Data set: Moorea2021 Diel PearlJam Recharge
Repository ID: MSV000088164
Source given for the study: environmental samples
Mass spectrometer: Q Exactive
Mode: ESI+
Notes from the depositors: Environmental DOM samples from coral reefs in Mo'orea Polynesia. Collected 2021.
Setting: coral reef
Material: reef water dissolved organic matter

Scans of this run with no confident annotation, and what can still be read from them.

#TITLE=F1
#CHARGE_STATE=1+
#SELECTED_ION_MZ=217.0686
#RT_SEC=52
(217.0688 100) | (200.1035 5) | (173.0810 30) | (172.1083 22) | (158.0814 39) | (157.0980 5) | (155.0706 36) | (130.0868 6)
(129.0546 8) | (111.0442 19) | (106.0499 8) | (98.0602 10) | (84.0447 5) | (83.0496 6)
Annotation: Tentative composition C7H14NaO6+. This scan alone may not settle the call.

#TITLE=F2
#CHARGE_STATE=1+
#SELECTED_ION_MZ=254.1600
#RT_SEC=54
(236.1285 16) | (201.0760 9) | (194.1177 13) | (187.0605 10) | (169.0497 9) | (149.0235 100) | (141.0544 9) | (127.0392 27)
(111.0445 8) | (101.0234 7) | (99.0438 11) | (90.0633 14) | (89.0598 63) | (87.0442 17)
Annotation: Tentative composition C11H20N5O2+. This scan alone may not settle the call.

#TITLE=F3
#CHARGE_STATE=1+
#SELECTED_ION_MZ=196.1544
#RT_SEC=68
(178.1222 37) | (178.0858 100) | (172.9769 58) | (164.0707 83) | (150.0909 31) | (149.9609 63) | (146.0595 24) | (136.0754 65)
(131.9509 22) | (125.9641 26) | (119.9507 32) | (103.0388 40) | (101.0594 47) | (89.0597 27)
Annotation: Tentative composition C8H22NO4+. This scan alone may not settle the call.
